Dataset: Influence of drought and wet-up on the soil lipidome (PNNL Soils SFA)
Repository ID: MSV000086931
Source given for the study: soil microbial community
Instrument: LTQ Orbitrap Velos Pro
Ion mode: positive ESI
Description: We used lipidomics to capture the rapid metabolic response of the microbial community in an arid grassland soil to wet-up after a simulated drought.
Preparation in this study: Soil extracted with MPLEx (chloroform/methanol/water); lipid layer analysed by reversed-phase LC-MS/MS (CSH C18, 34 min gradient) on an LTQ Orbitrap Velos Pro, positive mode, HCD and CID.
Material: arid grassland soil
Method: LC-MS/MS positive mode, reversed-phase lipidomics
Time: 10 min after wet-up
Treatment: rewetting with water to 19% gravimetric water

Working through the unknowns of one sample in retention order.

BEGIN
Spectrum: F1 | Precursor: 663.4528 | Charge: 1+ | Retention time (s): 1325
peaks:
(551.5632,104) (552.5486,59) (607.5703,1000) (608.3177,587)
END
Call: Best ion formula, uncertain: C42H64O4P+. This scan alone may not settle the call. Some main peaks are unassigned, so the spectrum may be mixed.

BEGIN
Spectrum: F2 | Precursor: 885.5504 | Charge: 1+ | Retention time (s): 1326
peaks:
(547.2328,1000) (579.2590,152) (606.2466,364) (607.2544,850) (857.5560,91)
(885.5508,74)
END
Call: [M+H]+ of C55H72N4O6; a weak lead is Pheophytin-b, C=Cc1c(C)c2cc3nc(c4c5[nH]c(cc6nc(cc1[nH]2)C(C=O)=C6CC)c(C)c5C(=O)C4C(=O)OC)C(CCC(=O)OCC=C(C)CCCC(C)CCCC(C)CCCC(C)C)C3C or something close to it. Class: Tetrapyrroles and derivatives.
Annotated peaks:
885.5508 precursor
857.5560 C54H73N4O5+ loss of CO
607.2544 C35H35N4O6+
606.2466 C35H34N4O6+•
579.2590 C34H35N4O5+
547.2328 C33H31N4O4+
Ranked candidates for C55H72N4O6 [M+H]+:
Pheophytin-b, C=Cc1c(C)c2cc3nc(c4c5[nH]c(cc6nc(cc1[nH]2)C(C=O)=C6CC)c(C)c5C(=O)C4C(=O)OC)C(CCC(=O)OCC=C(C)CCCC(C)CCCC(C)CCCC(C)C)C3C 0.67
other 0.33

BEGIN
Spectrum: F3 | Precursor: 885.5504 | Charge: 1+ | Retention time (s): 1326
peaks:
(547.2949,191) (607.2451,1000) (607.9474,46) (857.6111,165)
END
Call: Likely formula C55H72N4O6 ([M+H]+, ion C55H73N4O6+). Some main peaks are unassigned, so the spectrum may be mixed.

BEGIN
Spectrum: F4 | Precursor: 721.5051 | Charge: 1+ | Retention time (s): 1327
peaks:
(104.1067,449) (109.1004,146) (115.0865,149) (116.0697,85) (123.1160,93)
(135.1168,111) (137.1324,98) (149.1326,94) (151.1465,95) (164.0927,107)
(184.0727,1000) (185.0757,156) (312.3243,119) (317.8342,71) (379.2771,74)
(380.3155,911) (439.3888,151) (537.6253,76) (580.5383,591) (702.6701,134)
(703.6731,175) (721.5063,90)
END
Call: Fragments with one fitting formula: 164.0927 C7H10N5+, 149.1326 C11H17+, 137.1324 C10H17+, 135.1168 C10H15+, 123.1160 C9H15+, 116.0697 C5H10NO2+, 115.0865 C5H11N2O+, 109.1004 C8H13+, 104.1067 C5H14NO+.

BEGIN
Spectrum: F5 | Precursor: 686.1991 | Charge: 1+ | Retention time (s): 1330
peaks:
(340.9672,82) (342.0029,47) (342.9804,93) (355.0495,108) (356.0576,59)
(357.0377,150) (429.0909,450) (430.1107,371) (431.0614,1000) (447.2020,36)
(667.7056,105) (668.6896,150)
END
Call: Likely siloxane background ion. This scan alone may not settle the call.

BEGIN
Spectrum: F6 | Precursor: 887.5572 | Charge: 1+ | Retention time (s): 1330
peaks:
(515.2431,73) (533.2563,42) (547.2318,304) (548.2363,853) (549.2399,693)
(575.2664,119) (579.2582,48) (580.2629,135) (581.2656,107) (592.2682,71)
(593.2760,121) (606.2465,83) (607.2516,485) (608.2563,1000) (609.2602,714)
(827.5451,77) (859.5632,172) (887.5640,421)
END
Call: Best ion formula, uncertain: C55H73N4O6+. The selected precursor is its M+2 isotope peak.

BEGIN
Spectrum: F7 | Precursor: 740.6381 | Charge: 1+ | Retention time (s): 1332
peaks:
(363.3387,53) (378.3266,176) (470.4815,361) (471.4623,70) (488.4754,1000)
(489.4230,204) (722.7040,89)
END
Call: Composition C44H86NO7+; not identified further. This scan alone may not settle the call.

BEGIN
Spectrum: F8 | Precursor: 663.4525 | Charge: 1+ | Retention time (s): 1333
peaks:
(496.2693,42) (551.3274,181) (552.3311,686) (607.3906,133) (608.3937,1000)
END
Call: Likely formula C42H63O4P ([M+H]+, ion C42H64O4P+).
